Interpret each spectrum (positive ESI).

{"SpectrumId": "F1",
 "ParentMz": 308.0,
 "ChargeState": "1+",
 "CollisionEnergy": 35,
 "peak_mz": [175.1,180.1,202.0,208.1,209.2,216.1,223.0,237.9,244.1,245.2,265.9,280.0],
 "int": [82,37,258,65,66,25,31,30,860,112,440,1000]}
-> Reads as inorganic or metal-containing ion. This scan alone may not settle the call. Confidence 0.78. Retention time: 0.0 min.

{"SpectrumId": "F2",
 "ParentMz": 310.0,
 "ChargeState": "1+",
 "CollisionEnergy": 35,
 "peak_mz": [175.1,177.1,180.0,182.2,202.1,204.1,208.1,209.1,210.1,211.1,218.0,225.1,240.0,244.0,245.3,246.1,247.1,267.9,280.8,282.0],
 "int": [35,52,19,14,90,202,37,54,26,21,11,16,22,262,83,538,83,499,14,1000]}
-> Reads as inorganic or metal-containing ion. This scan alone may not settle the call. Confidence 0.78. Retention time: 0.0 min.

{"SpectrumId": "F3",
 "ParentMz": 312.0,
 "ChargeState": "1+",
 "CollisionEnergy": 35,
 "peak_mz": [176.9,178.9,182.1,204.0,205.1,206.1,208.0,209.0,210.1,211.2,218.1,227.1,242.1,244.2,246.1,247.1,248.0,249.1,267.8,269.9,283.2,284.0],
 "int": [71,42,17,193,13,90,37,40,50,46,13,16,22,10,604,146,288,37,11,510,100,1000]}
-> Reads as inorganic or metal-containing ion. This scan alone may not settle the call. Confidence 0.78. Retention time: 0.0 min.

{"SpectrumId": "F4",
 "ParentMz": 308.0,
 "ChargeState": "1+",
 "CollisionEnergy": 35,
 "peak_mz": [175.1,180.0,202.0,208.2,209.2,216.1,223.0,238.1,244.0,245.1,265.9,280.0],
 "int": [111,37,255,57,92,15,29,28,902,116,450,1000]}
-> Reads as inorganic or metal-containing ion. This scan alone may not settle the call. Confidence 0.78. Retention time: 0.0 min.

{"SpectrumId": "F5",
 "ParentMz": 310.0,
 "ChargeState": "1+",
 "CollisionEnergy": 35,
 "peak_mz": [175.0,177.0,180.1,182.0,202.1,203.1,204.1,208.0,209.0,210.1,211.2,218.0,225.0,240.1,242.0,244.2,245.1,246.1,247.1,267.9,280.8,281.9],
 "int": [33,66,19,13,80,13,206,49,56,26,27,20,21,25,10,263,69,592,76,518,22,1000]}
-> Reads as inorganic or metal-containing ion. This scan alone may not settle the call. Confidence 0.78. Retention time: 0.0 min.

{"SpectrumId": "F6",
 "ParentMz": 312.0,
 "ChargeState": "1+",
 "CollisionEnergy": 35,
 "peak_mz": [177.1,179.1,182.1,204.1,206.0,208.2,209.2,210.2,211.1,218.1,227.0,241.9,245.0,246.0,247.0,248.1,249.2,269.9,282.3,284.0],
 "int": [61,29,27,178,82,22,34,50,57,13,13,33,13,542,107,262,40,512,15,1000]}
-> Reads as inorganic or metal-containing ion. This scan alone may not settle the call. Confidence 0.78. Retention time: 0.1 min.

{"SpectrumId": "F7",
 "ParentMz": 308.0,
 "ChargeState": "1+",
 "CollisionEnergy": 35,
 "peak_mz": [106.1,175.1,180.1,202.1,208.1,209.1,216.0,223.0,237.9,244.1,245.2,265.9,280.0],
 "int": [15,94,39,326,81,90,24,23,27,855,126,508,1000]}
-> Reads as inorganic or metal-containing ion. This scan alone may not settle the call. Confidence 0.78. Retention time: 0.1 min.

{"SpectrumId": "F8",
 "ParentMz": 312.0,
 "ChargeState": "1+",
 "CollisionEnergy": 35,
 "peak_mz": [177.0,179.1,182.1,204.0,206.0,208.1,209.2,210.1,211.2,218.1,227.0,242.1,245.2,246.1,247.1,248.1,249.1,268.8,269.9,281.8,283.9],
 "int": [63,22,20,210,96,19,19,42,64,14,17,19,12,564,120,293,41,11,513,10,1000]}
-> Reads as inorganic or metal-containing ion. Confidence 0.80. Retention time: 0.1 min.

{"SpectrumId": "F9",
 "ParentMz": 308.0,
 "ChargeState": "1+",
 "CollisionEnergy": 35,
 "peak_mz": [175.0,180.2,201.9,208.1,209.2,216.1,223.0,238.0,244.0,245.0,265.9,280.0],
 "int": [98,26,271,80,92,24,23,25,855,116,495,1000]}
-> Reads as inorganic or metal-containing ion. This scan alone may not settle the call. Confidence 0.78. Retention time: 0.1 min.

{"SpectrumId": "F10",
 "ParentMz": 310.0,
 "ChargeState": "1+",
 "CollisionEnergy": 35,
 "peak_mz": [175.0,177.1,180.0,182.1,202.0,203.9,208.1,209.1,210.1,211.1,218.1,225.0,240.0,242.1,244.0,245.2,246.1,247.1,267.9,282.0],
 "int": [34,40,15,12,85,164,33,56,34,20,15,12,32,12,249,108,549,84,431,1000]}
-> Reads as inorganic or metal-containing ion. This scan alone may not settle the call. Confidence 0.78. Retention time: 0.1 min.

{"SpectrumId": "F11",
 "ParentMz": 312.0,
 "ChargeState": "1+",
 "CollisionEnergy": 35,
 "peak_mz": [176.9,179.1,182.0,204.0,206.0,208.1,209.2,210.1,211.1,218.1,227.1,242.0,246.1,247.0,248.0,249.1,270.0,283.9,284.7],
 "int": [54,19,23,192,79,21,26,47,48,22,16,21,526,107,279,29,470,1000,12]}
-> Reads as inorganic or metal-containing ion. This scan alone may not settle the call. Confidence 0.78. Retention time: 0.1 min.

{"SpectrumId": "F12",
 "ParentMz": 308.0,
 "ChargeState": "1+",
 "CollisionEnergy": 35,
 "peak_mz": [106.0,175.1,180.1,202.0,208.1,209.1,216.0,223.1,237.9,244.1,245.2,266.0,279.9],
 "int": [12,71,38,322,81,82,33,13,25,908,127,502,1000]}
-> Reads as inorganic or metal-containing ion. This scan alone may not settle the call. Confidence 0.78. Retention time: 0.1 min.

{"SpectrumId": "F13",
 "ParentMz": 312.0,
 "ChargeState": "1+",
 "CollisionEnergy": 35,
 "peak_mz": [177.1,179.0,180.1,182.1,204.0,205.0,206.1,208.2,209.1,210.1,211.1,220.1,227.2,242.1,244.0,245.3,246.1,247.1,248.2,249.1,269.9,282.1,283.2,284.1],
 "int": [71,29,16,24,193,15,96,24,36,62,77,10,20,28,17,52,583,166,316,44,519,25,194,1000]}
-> Reads as inorganic or metal-containing ion. This scan alone may not settle the call. Confidence 0.78. Retention time: 0.1 min.

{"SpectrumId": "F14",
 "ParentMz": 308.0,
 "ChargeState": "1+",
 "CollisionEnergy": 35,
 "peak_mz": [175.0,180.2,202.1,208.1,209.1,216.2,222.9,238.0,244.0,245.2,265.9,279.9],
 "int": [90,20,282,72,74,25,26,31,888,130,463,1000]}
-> Reads as inorganic or metal-containing ion. Confidence 0.80. Retention time: 0.1 min.

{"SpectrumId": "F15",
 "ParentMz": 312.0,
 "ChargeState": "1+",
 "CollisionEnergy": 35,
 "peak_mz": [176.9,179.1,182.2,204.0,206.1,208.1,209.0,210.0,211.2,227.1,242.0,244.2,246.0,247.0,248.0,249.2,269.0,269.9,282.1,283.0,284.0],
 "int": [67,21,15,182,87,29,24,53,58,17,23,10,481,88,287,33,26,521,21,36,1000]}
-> Reads as inorganic or metal-containing ion. This scan alone may not settle the call. Confidence 0.78. Retention time: 0.1 min.

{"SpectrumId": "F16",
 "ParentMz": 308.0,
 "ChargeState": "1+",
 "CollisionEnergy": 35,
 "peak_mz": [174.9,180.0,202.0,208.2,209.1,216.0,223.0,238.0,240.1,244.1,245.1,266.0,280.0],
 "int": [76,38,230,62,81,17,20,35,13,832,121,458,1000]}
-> Reads as inorganic or metal-containing ion. This scan alone may not settle the call. Confidence 0.78. Retention time: 0.2 min.

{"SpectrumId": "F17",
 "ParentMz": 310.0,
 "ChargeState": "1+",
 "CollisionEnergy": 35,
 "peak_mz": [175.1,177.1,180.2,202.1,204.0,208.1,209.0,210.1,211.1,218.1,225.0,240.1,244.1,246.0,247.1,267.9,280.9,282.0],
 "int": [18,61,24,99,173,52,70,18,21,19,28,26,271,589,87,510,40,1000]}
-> Reads as inorganic or metal-containing ion. This scan alone may not settle the call. Confidence 0.78. Retention time: 0.2 min.

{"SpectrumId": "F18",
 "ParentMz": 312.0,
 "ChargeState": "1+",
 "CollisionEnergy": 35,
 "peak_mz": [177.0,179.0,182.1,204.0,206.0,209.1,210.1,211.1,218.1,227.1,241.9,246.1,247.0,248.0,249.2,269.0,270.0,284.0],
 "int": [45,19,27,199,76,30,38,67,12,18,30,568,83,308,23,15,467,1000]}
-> Reads as inorganic or metal-containing ion. This scan alone may not settle the call. Confidence 0.78. Retention time: 0.2 min.

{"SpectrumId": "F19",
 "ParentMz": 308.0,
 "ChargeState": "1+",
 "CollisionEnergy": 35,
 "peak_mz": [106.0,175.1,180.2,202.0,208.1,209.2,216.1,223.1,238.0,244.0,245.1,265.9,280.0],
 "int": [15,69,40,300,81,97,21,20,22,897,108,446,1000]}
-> Reads as inorganic or metal-containing ion. This scan alone may not settle the call. Confidence 0.78. Retention time: 0.2 min.

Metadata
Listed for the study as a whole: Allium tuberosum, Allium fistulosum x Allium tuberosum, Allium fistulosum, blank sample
Acquired on: LTQ-FT (Thermo Fisher Scientific)
Run details: tissue: leaf; organism: Allium fistulosum x Allium tuberosum; cultivar: Nakamidori
Data set: Comaparaive metabolite analysis of three Allium species
